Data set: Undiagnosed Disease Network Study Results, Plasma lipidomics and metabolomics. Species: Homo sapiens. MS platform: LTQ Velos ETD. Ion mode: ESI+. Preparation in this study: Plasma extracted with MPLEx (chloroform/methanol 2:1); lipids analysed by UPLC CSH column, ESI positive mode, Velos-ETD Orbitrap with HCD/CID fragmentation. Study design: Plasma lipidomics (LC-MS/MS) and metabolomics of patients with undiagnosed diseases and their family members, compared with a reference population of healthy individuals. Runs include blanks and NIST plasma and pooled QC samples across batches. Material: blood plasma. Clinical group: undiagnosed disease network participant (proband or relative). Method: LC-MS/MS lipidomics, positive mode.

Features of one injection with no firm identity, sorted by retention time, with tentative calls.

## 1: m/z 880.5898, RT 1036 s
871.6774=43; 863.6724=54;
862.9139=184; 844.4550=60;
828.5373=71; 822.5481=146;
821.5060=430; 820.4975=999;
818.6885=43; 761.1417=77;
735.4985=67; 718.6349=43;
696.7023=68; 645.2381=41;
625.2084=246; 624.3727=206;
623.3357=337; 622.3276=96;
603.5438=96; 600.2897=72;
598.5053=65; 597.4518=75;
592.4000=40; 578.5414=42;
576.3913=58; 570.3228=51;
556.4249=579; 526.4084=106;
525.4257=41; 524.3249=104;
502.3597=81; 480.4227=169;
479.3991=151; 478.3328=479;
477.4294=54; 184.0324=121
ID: Ion formula probably C45H87NO13P+.

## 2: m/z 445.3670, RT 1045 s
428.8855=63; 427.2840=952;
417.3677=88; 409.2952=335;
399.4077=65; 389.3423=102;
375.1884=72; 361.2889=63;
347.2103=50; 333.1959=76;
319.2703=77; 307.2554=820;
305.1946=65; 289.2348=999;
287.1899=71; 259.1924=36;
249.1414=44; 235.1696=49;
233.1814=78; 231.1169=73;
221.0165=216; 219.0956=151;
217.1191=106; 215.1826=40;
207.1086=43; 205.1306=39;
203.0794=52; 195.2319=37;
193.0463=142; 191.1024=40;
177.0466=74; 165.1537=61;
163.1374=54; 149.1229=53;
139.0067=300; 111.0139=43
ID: Ion formula probably C29H49O3+. A better scan would help confirm this. Much of the strong signal is not assigned to this ion.

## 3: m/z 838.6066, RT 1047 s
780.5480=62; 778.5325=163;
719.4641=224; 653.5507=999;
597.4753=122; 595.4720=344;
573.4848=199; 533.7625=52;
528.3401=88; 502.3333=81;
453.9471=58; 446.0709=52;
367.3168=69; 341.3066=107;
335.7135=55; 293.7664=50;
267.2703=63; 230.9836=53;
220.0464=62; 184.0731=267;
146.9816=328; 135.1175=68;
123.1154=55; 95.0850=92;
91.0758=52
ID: By mass alone: 135.1175 C10H15+, 95.0850 C7H11+, 91.0758 C4H11O2+.

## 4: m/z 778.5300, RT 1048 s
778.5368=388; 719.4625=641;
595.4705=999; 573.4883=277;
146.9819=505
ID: Ion formula probably C42H78NNaO8P+. Likely class: Glycerophospholipids. Estimated probability 0.51.
Annotated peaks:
  m/z 146.9819 C2H5NaO4P+
  m/z 573.4883 C37H65O4+
  m/z 719.4625 C39H69NaO8P+ (C3H9N lost)
  m/z 778.5368 C42H78NNaO8P+ (precursor)

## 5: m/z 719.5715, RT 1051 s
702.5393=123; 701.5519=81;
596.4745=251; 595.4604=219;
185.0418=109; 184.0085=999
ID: Ion formula probably C39H80N2O7P+. A better scan would help confirm this.

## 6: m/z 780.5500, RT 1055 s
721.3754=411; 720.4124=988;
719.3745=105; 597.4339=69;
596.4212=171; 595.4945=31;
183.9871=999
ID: Ion formula probably C44H79NO8P+. Much of the strong signal is not assigned to this ion.

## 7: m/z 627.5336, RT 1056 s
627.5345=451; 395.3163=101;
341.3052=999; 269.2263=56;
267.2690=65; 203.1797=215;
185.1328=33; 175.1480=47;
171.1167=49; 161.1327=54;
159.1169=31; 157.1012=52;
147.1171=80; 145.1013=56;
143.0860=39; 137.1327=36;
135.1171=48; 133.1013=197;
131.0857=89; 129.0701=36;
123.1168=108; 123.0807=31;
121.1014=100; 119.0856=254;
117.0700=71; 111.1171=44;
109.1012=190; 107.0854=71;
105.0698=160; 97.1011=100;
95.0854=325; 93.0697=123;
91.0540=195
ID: Ion formula probably C41H71O4+.
Annotated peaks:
  m/z 91.0540 C7H7+
  m/z 93.0697 C7H9+
  m/z 95.0854 C7H11+
  m/z 97.1011 C7H13+
  m/z 105.0698 C8H9+
  m/z 107.0854 C8H11+
  m/z 109.1012 C8H13+
  m/z 111.1171 C8H15+
  m/z 117.0700 C9H9+
  m/z 119.0856 C9H11+
  m/z 121.1014 C9H13+
  m/z 123.1168 C9H15+
  m/z 131.0857 C10H11+
  m/z 133.1013 C10H13+
  m/z 135.1171 C10H15+
  m/z 145.1013 C11H13+
  m/z 147.1171 C11H15+
  m/z 157.1012 C12H13+
  m/z 161.1327 C12H17+
  m/z 171.1167 C13H15+
  m/z 175.1480 C13H19+
  m/z 203.1797 C15H23+
  m/z 267.2690 C18H35O+
  m/z 269.2263 C20H29+
  m/z 341.3052 C21H41O3+
  m/z 395.3163 C24H43O4+
  m/z 627.5345 C41H71O4+ (precursor)

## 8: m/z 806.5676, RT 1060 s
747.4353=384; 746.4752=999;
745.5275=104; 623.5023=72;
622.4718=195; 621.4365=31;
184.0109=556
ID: Ion formula probably C46H81NO8P+. A better scan would help confirm this. Much of the strong signal is not assigned to this ion.

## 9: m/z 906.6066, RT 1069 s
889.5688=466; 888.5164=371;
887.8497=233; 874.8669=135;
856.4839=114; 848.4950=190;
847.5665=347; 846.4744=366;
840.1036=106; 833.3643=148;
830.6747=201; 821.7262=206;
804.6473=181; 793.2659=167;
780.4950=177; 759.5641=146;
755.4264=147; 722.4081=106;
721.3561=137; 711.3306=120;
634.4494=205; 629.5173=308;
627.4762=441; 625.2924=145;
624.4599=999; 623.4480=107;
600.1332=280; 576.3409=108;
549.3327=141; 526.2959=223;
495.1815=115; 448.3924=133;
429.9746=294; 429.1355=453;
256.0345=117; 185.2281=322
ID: Ion formula probably C47H89NO13P+. Another ion of the same compound would help confirm this.

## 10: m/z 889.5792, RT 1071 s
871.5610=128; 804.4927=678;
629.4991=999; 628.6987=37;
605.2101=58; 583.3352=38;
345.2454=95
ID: Probably PI 38:3, C47H85O13P, as [M+H]+. A better scan would help confirm this. Estimated probability 0.71.
Annotated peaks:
  m/z 629.4991 C36H69O8+

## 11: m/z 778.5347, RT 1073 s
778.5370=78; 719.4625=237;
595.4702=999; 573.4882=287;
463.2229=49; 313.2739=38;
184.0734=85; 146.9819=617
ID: Ion formula probably C42H78NNaO8P+. Estimated probability 0.51.
Annotated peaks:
  m/z 146.9819 C2H5NaO4P+
  m/z 463.2229 C23H37NaO6P+
  m/z 573.4882 C37H65O4+
  m/z 719.4625 C39H69NaO8P+ (C3H9N lost)
  m/z 778.5370 C42H78NNaO8P+ (precursor)

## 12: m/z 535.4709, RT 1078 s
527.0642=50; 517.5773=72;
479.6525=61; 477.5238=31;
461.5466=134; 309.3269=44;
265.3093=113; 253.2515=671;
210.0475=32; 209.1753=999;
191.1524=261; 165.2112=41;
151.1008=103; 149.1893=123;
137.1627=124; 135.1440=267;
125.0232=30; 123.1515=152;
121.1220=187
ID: Ion formula probably C34H63O4+. A better scan would help confirm this. Much of the strong signal is not assigned to this ion.

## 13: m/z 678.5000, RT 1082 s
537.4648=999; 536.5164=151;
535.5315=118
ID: Ion formula probably C44H69ClNO2+. A better scan would help confirm this. Estimated probability 0.70.
Annotated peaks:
  m/z 537.4648 C37H61O2+

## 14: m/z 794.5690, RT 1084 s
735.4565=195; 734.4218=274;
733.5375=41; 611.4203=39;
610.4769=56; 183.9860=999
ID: Ion formula probably C45H81NO8P+. A better scan would help confirm this.

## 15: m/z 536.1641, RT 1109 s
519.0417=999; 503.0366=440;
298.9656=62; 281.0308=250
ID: Likely siloxane background ion. A better scan would help confirm this. Estimated probability 0.93.

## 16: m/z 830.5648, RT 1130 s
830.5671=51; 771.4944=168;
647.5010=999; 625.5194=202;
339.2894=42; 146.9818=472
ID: Ion C46H82NNaO8P+, likely [M+Na]+ of C46H82NO8P; structure open. Likely class: Glycerophospholipids. Estimated probability 0.78.
Annotated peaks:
  m/z 146.9818 C2H5NaO4P+
  m/z 339.2894 C21H39O3+
  m/z 625.5194 C41H69O4+
  m/z 771.4944 C43H73NaO8P+ (C3H9N lost)
  m/z 830.5671 C46H82NNaO8P+ (precursor)
